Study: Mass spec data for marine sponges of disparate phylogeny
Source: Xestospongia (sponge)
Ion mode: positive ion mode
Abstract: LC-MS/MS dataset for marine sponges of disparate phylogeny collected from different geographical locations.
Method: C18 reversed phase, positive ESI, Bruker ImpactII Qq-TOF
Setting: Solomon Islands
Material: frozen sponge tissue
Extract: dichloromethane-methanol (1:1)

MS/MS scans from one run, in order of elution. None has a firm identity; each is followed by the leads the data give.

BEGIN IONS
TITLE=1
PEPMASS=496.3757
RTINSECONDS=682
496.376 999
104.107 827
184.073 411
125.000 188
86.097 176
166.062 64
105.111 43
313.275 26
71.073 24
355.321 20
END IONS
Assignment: Probably LPC O-17:0, C25H54NO6P, as [M+H]+.
Peak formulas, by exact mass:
86.097 = C5H12N+
104.107 = C5H14NO+
125.000 = C2H6O4P+
166.062 = C5H13NO3P+
184.073 = C5H15NO4P+
496.376 = C25H55NO6P+ precursor

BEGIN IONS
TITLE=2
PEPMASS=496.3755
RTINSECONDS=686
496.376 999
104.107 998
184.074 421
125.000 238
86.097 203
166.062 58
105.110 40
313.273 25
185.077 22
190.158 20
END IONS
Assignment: Probably LPC O-17:0, C25H54NO6P, as [M+H]+.
Peak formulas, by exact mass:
86.097 = C5H12N+
104.107 = C5H14NO+
125.000 = C2H6O4P+
166.062 = C5H13NO3P+
184.074 = C5H15NO4P+
496.376 = C25H55NO6P+ precursor

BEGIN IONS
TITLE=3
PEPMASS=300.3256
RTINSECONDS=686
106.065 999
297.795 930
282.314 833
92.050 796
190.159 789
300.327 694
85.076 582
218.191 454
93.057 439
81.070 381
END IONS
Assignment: C19H42NO+; most likely C19H41NO as [M+H]+. No structure assigned.

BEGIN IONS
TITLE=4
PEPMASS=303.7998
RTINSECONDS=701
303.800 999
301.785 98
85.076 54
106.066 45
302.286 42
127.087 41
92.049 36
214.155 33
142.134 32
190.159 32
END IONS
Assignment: Low-mass fragments fit 92.049 C6H6N+, 85.076 C4H9N2+.

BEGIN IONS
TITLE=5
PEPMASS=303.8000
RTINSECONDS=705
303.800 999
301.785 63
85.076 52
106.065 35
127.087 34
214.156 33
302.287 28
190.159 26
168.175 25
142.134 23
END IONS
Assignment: Low-mass fragments fit 85.076 C4H9N2+.

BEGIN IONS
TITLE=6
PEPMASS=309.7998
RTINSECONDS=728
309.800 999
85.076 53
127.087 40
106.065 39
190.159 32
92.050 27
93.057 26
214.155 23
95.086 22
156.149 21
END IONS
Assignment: Low-mass fragments fit 106.065 C7H8N+, 95.086 C7H11+, 92.050 C6H6N+, 85.076 C4H9N2+.

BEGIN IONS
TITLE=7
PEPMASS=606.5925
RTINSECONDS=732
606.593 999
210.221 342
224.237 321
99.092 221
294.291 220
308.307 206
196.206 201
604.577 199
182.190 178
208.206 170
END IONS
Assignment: Candidate ion formulas, none certain: C38H76N3O2+ 0.12. Low-mass fragments fit 99.092 C5H11N2+.

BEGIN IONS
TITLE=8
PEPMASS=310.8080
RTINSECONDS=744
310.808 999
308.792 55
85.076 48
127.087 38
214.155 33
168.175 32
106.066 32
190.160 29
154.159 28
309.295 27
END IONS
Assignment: Low-mass fragments fit 106.066 C7H8N+, 85.076 C4H9N2+.

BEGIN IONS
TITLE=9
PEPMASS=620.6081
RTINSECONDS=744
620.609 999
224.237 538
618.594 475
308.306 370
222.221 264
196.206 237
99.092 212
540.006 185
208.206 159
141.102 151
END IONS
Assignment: Low-mass fragments fit 99.092 C5H11N2+.

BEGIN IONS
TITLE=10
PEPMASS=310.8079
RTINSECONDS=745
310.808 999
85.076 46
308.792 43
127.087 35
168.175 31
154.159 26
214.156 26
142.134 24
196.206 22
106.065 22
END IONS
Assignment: Low-mass fragments fit 106.065 C7H8N+, 85.076 C4H9N2+.

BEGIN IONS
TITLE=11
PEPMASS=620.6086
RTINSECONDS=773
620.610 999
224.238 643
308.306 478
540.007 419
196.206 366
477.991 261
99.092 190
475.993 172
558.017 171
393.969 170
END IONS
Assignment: Low-mass fragments fit 99.092 C5H11N2+.

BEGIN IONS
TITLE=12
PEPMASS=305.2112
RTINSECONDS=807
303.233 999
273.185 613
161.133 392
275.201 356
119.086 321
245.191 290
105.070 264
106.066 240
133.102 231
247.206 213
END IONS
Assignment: The ion is C19H29O3+.
Peak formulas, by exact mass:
105.070 = C8H9+
119.086 = C9H11+
133.102 = C10H13+
161.133 = C12H17+
245.191 = C17H25O+ loss of C2H4O2
247.206 = C17H27O+ loss of C2H2O2
273.185 = C18H25O2+ loss of CH4O
275.201 = C18H27O2+ loss of CH2O

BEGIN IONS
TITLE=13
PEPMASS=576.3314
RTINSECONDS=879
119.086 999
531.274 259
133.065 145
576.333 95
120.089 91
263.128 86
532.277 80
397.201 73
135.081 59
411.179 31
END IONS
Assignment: Neutral losses: C2H7N to 531.274. Low-mass fragments fit 119.086 C9H11+.

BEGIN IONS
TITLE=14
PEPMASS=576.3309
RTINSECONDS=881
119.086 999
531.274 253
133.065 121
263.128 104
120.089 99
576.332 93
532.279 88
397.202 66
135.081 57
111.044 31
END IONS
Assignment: Neutral losses: C2H7N to 531.274. Low-mass fragments fit 119.086 C9H11+.

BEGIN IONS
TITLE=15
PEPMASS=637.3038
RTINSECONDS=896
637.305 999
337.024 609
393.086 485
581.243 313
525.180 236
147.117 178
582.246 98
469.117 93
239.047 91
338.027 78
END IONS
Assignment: Ion formula probably C33H51O8P2+.
Peak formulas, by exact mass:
147.117 = C11H15+
239.047 = C11H12O4P+
393.086 = C15H23O8P2+
469.117 = C21H27O8P2+
525.180 = C25H35O8P2+
581.243 = C29H43O8P2+ loss of C4H8
637.305 = C33H51O8P2+ precursor

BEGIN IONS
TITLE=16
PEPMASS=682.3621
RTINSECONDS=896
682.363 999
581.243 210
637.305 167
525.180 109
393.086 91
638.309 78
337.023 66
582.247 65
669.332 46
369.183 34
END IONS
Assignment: Candidate ion formulas, none certain: C35H56NO10S+ 0.12. Neutral losses: C2H7N to 637.305.

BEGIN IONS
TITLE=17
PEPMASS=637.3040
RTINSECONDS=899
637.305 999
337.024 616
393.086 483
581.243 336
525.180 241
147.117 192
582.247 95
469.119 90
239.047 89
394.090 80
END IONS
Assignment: Ion formula probably C33H51O8P2+.
Peak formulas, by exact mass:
147.117 = C11H15+
393.086 = C15H23O8P2+
469.119 = C21H27O8P2+
525.180 = C25H35O8P2+
581.243 = C29H43O8P2+ loss of C4H8
637.305 = C33H51O8P2+ precursor

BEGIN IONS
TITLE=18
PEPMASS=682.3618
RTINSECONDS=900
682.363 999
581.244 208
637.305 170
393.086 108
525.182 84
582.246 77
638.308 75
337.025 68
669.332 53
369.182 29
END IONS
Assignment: Candidate ion formulas, none certain: C35H56NO10S+ 0.11. Neutral losses: C2H7N to 637.305.

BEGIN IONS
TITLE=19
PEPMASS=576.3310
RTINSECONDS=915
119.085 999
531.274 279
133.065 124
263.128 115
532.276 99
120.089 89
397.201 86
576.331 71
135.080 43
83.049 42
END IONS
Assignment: Neutral losses: C2H7N to 531.274. Low-mass fragments fit 119.085 C9H11+.

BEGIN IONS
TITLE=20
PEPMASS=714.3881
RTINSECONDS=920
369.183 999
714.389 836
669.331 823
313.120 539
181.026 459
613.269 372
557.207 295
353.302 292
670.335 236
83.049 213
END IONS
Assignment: Neutral losses: C2H7N to 669.331.

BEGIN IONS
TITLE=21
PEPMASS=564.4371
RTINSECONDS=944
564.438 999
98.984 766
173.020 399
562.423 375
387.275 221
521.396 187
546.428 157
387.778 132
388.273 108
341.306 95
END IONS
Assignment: A weak lead: LPE O-25:1, C30H62NO6P, [M+H]+.
Peak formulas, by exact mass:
98.984 = H4O4P+
173.020 = C3H10O6P+
341.306 = C21H41O3+
521.396 = C28H58O6P+ loss of C2H5N
546.428 = C30H61NO5P+ loss of H2O
564.438 = C30H63NO6P+ precursor

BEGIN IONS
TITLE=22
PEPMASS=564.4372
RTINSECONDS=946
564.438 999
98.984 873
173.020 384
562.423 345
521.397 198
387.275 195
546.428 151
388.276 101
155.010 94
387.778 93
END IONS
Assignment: A weak lead: LPE O-25:1, C30H62NO6P, [M+H]+.
Peak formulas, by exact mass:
98.984 = H4O4P+
155.010 = C3H8O5P+
173.020 = C3H10O6P+
521.397 = C28H58O6P+ loss of C2H5N
546.428 = C30H61NO5P+ loss of H2O
564.438 = C30H63NO6P+ precursor

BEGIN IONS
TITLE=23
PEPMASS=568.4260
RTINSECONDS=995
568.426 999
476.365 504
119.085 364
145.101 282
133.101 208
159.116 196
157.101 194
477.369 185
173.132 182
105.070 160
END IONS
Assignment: Low-mass fragments fit 159.116 C12H15+, 157.101 C12H13+, 145.101 C11H13+, 133.101 C10H13+, 119.085 C9H11+, 105.070 C8H9+.

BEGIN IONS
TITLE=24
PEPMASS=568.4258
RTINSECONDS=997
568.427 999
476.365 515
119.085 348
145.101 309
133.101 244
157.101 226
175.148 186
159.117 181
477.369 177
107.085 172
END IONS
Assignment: Low-mass fragments fit 159.117 C12H15+, 157.101 C12H13+, 145.101 C11H13+, 133.101 C10H13+, 119.085 C9H11+, 107.085 C8H11+.

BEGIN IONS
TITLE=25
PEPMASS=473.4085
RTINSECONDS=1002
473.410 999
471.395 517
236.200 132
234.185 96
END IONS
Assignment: C30H53N2O2+; most likely C30H52N2O2 as [M+H]+. No structure assigned.

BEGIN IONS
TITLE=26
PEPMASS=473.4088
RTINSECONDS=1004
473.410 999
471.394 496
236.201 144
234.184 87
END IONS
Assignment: C30H53N2O2+; most likely C30H52N2O2 as [M+H]+. No structure assigned.

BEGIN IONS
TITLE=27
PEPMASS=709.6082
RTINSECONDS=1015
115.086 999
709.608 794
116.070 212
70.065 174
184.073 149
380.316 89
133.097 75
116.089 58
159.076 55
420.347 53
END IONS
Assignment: Ion formula probably C42H81N2O6+.
Ranked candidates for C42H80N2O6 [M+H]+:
0.44 CCCCCCCCCCCCCCCC(CC(=O)NC(CCCN)C(=O)O)OC(=O)CC(O)CCCCCCCC1CC1CCCCCC
0.56 something else
Peak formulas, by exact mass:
70.065 = C4H8N+
115.086 = C5H11N2O+
116.070 = C5H10NO2+
133.097 = C5H13N2O2+
159.076 = C6H11N2O3+
380.316 = C23H42NO3+
420.347 = C26H46NO3+
709.608 = C42H81N2O6+ precursor

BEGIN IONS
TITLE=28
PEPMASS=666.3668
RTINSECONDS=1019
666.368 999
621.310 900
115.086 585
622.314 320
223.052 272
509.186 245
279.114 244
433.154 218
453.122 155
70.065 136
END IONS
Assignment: Neutral losses: C2H7N to 621.310. Low-mass fragments fit 115.086 C5H11N2O+, 70.065 C4H8N+.

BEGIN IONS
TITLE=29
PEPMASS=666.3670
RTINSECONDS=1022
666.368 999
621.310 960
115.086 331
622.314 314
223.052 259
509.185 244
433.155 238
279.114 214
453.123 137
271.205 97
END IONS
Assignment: Neutral losses: C2H7N to 621.310. Low-mass fragments fit 115.086 C5H11N2O+.

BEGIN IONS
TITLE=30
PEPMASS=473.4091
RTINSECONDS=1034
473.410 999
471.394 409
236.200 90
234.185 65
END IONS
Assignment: C30H53N2O2+; most likely C30H52N2O2 as [M+H]+. No structure assigned.

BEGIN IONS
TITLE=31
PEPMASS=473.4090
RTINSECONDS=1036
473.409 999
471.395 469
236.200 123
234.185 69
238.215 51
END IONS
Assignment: C30H53N2O2+; most likely C30H52N2O2 as [M+H]+. No structure assigned.

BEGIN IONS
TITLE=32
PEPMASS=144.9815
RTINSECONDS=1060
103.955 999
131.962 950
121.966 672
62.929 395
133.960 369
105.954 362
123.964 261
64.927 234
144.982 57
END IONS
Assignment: Likely inorganic or metal-containing ion.

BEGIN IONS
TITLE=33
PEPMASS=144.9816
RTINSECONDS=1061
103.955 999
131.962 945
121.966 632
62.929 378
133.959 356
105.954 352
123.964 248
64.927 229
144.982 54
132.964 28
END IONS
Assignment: Likely inorganic or metal-containing ion.

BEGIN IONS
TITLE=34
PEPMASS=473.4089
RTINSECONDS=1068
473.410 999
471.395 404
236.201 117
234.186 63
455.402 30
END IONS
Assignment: C30H53N2O2+; most likely C30H52N2O2 as [M+H]+. No structure assigned.
